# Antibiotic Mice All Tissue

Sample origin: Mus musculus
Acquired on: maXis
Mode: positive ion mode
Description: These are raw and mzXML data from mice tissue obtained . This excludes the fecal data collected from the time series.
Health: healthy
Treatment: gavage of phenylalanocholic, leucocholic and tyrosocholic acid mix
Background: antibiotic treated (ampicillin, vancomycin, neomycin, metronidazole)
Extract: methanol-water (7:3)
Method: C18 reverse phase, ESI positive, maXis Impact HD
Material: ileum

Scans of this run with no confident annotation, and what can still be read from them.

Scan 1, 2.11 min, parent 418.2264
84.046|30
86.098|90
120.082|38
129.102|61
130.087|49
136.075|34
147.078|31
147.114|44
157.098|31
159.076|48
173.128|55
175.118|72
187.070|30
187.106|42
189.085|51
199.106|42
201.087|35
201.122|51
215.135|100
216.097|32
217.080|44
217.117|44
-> Fragments with one fitting formula: 130.087 C6H12NO2+.

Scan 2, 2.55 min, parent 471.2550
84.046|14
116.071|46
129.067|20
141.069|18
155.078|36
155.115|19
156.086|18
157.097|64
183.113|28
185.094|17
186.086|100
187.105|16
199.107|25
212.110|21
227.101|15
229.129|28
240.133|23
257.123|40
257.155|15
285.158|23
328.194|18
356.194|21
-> Fragments with one fitting formula: 141.069 C11H9+, 116.071 C5H10NO2+.

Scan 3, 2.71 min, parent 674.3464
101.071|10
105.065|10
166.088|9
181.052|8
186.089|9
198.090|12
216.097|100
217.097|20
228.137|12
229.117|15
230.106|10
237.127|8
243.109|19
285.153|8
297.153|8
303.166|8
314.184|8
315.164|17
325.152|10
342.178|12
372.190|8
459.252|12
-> Fragments with one fitting formula: 105.065 C3H9N2O2+, 101.071 C4H9N2O+.

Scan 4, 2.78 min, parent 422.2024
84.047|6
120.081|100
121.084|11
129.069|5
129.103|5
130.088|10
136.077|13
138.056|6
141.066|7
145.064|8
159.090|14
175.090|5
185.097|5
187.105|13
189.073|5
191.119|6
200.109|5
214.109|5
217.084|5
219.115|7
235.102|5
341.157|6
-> Fragments with one fitting formula: 129.103 C6H13N2O+, 120.081 C8H10N+.

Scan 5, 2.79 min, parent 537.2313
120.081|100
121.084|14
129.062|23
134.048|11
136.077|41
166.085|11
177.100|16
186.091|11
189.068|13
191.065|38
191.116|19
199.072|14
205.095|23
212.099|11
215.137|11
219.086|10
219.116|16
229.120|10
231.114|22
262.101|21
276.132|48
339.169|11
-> Fragments with one fitting formula: 120.081 C8H10N+.

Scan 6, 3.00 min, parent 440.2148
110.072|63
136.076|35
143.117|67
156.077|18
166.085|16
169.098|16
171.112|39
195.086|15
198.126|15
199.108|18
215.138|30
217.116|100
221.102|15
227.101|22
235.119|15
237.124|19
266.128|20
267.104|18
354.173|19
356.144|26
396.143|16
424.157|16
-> Fragments with one fitting formula: 136.076 C8H10NO+.

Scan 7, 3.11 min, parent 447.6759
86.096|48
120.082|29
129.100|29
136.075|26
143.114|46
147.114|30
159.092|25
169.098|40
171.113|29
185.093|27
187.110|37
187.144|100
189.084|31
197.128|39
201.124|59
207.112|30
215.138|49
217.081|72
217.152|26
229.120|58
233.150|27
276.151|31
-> Fragments with one fitting formula: 120.082 C8H10N+, 86.096 C5H12N+.

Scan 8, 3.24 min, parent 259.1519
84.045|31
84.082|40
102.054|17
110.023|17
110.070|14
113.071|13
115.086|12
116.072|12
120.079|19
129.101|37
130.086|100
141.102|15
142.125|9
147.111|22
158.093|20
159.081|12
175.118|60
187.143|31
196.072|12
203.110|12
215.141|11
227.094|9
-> Fragments with one fitting formula: 115.086 C5H11N2O+, 113.071 C5H9N2O+, 84.082 C5H10N+, 84.045 C4H6NO+.

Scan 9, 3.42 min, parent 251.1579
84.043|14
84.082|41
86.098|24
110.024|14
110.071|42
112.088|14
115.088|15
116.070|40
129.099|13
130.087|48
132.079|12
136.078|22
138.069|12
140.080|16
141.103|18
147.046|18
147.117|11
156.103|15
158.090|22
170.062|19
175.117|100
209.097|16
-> Fragments with one fitting formula: 147.117 C11H15+.

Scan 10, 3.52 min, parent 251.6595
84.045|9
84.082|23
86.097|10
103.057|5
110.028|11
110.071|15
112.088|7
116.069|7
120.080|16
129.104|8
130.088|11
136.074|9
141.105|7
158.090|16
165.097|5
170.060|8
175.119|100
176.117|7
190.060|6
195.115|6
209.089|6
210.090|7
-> No confident match or formula.

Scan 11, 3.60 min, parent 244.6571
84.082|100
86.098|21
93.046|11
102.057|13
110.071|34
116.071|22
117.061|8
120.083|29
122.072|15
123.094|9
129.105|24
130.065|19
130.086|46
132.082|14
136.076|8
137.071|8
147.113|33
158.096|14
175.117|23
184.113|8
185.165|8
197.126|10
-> No annotation.

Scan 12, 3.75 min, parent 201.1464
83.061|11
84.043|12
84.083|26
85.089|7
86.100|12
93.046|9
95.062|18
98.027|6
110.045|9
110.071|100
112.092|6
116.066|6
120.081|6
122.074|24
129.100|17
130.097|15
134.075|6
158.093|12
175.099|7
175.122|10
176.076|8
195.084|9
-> No annotation.

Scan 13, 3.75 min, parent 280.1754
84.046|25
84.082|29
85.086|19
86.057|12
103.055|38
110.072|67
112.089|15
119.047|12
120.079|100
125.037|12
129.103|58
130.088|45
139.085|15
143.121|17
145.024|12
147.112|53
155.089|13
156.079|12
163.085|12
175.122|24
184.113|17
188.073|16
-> Fragments with one fitting formula: 129.103 C6H13N2O+, 103.055 C8H7+.

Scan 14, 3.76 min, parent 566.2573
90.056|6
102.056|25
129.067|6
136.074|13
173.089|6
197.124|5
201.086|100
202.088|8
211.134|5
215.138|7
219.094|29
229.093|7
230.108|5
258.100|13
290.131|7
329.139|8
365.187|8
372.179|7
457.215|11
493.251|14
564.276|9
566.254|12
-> Fragments with one fitting formula: 102.056 C4H8NO2+, 90.056 C3H8NO2+.

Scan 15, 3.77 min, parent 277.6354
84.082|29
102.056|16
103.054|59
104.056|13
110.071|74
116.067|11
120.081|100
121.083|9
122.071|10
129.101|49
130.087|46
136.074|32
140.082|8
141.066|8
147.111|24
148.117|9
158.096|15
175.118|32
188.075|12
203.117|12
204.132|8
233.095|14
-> No confident match or formula.

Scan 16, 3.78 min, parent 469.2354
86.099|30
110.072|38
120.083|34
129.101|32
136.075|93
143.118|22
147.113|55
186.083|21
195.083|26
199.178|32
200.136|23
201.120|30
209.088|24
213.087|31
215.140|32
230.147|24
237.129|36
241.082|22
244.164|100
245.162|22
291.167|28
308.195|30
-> Fragments with one fitting formula: 143.118 C7H15N2O+.

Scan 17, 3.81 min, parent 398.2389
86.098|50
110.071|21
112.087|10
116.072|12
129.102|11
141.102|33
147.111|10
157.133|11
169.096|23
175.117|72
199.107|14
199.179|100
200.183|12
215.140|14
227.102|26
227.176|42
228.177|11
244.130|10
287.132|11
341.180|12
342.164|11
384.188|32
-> Fragments with one fitting formula: 147.111 C6H15N2O2+.

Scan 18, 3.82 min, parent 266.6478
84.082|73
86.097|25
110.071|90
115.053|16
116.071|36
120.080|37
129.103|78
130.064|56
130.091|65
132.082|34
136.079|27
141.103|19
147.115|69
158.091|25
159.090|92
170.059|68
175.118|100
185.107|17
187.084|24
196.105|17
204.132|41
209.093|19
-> No confident match or formula.

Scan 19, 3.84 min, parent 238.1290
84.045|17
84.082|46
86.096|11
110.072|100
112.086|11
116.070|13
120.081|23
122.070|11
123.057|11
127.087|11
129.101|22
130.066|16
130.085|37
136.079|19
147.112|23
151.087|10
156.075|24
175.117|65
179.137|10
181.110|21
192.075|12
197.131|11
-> Fragments with one fitting formula: 147.112 C6H15N2O2+, 127.087 C6H11N2O+, 116.070 C5H10NO2+, 86.096 C5H12N+, 84.082 C5H10N+.

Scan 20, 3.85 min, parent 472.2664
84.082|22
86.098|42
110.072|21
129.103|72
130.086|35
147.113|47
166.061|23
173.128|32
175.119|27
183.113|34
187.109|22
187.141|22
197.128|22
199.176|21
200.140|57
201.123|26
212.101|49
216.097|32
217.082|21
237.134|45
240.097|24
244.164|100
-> Fragments with one fitting formula: 129.103 C6H13N2O+.

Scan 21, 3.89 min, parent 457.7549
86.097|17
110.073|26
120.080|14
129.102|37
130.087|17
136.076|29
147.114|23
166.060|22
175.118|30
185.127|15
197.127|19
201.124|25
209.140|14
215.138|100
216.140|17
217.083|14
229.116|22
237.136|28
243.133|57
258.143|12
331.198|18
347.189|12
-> Fragments with one fitting formula: 130.087 C6H12NO2+, 120.080 C8H10N+, 86.097 C5H12N+.

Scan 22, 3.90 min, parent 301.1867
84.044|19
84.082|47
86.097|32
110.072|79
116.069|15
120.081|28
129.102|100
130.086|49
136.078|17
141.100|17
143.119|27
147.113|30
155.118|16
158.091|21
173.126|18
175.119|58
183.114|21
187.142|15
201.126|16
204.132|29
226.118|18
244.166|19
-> Fragments with one fitting formula: 143.119 C7H15N2O+, 120.081 C8H10N+, 116.069 C5H10NO2+, 86.097 C5H12N+, 84.082 C5H10N+, 84.044 C4H6NO+. Candidate ion formulas, none certain: C13H25N4O4+ (80% of fragment height).
